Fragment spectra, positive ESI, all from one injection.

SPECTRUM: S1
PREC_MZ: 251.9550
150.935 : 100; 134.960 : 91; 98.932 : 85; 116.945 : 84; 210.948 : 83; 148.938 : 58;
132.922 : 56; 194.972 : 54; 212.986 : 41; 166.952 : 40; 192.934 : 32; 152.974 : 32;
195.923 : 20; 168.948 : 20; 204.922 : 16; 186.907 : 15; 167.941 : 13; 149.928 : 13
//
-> Likely inorganic or metal-containing ion. It comes off at 0.2 min.

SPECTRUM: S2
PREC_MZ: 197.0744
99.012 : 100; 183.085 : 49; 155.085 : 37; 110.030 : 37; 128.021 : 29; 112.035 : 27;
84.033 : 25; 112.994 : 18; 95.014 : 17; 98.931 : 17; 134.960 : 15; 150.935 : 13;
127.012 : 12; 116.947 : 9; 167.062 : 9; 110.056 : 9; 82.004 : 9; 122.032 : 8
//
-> No confident match or formula. It comes off at 0.3 min.

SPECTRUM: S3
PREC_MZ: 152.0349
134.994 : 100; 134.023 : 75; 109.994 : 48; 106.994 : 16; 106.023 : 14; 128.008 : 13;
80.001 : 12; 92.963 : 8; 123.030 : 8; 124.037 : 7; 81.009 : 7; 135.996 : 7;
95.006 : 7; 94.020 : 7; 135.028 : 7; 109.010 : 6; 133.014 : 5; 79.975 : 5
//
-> Neutral losses: H2O to 134.023. Ion C7H6NO3+, likely [M+H]+ of C7H5NO3; structure open. It comes off at 0.4 min.

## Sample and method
Organism: Xenorhabdus hominickii
Instrument: impact HD
Run details: strain: DSM 17903; extract: methanol; setting: growth temperature 28 C; medium: DSMZ medium 1
Project: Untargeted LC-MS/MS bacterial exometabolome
